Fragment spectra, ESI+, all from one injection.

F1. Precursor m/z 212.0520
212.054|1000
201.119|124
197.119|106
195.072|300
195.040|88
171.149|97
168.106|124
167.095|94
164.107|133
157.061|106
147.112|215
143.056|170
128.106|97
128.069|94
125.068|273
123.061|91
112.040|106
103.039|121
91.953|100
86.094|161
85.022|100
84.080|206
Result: Fragments with one fitting formula: 112.040 C5H6NO2+, 103.039 C4H7O3+, 84.080 C5H10N+. Possible markers: 84.080 (lysine or pipecolate immonium). No confident formula. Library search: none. RT = 0.5 min

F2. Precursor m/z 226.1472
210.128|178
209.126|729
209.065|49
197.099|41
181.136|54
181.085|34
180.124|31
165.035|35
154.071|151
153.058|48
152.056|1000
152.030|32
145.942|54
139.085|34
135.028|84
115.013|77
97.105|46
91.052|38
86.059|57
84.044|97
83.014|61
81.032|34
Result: No confident formula. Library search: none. RT = 0.6 min

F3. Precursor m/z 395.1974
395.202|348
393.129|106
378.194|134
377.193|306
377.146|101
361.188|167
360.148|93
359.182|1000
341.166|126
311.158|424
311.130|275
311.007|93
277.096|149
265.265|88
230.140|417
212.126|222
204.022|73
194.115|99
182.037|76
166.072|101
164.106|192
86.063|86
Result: Losses from the precursor: 3 H2O to 341.166. No confident formula. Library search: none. RT = 0.6 min

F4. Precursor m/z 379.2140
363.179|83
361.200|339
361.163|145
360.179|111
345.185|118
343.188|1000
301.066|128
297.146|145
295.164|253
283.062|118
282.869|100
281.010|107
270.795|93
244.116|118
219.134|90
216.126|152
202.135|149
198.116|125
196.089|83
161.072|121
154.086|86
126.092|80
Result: Fragments with one fitting formula: 154.086 C8H12NO2+, 126.092 C7H12NO+. No confident formula. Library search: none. RT = 1.3 min

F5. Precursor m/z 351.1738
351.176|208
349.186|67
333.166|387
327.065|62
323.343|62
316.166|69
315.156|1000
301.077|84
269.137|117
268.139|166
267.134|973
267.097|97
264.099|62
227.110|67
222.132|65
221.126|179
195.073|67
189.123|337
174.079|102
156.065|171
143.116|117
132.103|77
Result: Fragments with one fitting formula: 132.103 C6H14NO2+. Ranked ion formulas (unconfirmed): C14H27N2O8+ (79% of fragment height). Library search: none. RT = 1.4 min

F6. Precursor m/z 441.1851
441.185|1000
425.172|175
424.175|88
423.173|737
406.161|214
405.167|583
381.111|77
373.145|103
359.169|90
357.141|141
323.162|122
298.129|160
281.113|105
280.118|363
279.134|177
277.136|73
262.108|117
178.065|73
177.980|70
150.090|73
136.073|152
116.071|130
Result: Losses from the precursor: H2O to 423.173, C6H10O5 to 279.134. Fragments with one fitting formula: 116.071 C5H10NO2+. Ranked ion formulas (unconfirmed): C20H29N2O9+ (71% of fragment height). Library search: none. RT = 1.8 min

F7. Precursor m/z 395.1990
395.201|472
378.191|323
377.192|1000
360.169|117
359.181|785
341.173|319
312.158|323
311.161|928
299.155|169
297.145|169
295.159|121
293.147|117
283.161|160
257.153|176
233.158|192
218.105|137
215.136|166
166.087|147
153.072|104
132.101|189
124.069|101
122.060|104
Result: Losses from the precursor: C6H12O6 to 215.136. Fragments with one fitting formula: 166.087 C9H12NO2+. No confident formula. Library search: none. RT = 1.8 min

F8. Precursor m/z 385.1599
385.156|177 [precursor]
368.164|162
367.146|459
350.144|352
349.136|1000
331.128|162 [C17H19N2O5+ loss of 3 H2O]
313.117|177 [C17H17N2O4+ loss of H8O4]
302.120|193
301.118|905 [C16H17N2O4+ loss of CH8O4]
264.121|391 [C14H18NO4+]
244.103|131 [C7H18NO8+]
233.091|190 [C12H13N2O3+]
228.103|125
223.107|407 [C11H15N2O3+]
202.081|226
200.097|177
199.097|131
198.090|196 [C13H12NO+]
179.071|125
132.081|168 [C9H10N+]
120.079|691
115.146|131
Result: Tentative composition C17H25N2O8+. (p = 0.87). RT = 1.9 min

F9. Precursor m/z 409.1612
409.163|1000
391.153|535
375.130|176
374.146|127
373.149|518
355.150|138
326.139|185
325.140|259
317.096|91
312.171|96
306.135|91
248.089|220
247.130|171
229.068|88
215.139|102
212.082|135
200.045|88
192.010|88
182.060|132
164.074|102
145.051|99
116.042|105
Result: No confident formula. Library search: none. RT = 1.9 min

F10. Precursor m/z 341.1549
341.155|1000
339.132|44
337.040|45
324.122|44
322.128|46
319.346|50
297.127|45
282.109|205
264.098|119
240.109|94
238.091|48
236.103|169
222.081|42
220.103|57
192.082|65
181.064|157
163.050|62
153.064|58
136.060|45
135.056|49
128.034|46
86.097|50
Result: Fragments with one fitting formula: 128.034 C5H6NO3+, 86.097 C5H12N+. Possible markers: 86.097 (leucine or isoleucine immonium). No confident formula. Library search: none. RT = 2.0 min

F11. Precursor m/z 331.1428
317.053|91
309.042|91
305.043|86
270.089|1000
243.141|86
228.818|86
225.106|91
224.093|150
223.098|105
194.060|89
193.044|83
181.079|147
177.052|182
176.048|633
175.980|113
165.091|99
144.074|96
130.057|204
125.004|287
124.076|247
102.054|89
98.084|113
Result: Fragments with one fitting formula: 165.091 C10H13O2+, 124.076 C7H10NO+, 102.054 C4H8NO2+. No confident formula. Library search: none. RT = 2.2 min

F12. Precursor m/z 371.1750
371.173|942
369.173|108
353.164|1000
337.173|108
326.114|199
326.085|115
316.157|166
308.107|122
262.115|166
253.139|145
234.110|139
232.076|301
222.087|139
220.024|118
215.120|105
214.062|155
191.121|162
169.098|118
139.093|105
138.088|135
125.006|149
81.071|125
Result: Losses from the precursor: H2O to 353.164. No confident formula. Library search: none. RT = 2.3 min

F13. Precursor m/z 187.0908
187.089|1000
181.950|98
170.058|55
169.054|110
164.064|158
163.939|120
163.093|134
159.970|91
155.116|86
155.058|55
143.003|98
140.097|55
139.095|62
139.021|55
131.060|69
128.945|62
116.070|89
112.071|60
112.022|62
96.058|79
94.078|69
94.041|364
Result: No confident formula. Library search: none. RT = 2.3 min

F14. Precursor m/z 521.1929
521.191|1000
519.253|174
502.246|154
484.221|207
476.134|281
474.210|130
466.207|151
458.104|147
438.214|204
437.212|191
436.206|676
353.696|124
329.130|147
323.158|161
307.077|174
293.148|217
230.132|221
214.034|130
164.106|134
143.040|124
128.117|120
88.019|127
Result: Losses from the precursor: C2H7N to 476.134. Fragments with one fitting formula: 128.117 C6H14N3+. No confident formula. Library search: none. RT = 2.3 min

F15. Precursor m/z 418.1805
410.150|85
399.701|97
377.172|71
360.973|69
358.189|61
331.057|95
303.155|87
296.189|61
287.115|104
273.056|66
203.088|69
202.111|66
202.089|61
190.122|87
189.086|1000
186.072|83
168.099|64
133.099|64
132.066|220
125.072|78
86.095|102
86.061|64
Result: Fragments with one fitting formula: 132.066 C5H10NO3+, 125.072 C6H9N2O+. No confident formula. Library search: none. RT = 2.4 min

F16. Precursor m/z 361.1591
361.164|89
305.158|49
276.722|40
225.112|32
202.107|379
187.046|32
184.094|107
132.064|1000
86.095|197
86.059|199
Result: Fragments with one fitting formula: 132.064 C5H10NO3+, 86.095 C5H12N+, 86.059 C4H8NO+. Possible markers: 86.095 (leucine or isoleucine immonium). No confident formula. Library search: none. RT = 2.5 min

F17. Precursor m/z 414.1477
414.147|268 [precursor]
371.226|71
327.198|67
295.089|43 [C17H15N2OS+]
283.176|33
269.073|160 [C15H13N2OS+]
265.162|42
237.101|32
226.031|65 [C13H8NOS+]
221.137|137
178.116|33
177.111|468
134.087|45
133.084|1000
89.059|878
Result: C21H24N3O4S+; most likely C21H23N3O4S as [M+H]+. No structure assigned. Class: Benzothiazepines. A better scan would help confirm this. (p = 0.81). RT = 2.7 min

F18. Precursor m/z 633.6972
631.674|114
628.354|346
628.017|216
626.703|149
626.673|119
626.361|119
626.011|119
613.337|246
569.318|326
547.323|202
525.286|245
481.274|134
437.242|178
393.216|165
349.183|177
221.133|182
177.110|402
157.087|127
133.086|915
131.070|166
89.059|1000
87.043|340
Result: Fragments with one fitting formula: 89.059 C4H9O2+, 87.043 C4H7O2+. Possible markers: 89.059 (polyethylene glycol unit). No confident formula. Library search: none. RT = 3.8 min

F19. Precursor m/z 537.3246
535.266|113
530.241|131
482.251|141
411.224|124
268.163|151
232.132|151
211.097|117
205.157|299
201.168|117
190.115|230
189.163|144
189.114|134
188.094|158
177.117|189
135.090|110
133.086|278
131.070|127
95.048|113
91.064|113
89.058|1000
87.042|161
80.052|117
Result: Fragments with one fitting formula: 133.086 C6H13O3+. Possible markers: 133.086 (polyethylene glycol unit). No confident formula. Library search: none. RT = 4.2 min

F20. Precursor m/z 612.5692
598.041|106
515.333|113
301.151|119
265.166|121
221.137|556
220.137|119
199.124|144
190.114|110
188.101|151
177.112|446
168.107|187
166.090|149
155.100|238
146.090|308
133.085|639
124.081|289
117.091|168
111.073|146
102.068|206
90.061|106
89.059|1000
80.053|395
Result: Fragments with one fitting formula: 89.059 C4H9O2+. Possible markers: 89.059 (polyethylene glycol unit). No confident formula. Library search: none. RT = 4.4 min

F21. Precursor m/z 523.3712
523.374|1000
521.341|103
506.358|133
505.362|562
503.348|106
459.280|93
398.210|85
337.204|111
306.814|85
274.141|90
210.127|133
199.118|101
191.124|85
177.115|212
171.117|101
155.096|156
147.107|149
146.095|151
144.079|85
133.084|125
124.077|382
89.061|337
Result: Losses from the precursor: H2O to 505.362. Fragments with one fitting formula: 171.117 C13H15+. No confident formula. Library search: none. RT = 4.4 min

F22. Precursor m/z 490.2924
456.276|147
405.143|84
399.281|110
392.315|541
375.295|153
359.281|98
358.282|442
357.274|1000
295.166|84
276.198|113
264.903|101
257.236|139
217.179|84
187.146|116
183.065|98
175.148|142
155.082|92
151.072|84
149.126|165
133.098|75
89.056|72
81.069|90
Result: Losses from the precursor: H3PO4 to 392.315. Fragments with one fitting formula: 81.069 C6H9+. No confident formula. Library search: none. RT = 4.6 min

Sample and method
Organism or sample type: Homo sapiens
Mass spectrometer: maXis
Study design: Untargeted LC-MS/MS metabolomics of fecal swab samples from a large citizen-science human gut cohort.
Material: feces
Extract: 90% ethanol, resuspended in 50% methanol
Clinical group: unhealthy (not otherwise specified)
Dataset: AmericanGut3K dataset
Accession: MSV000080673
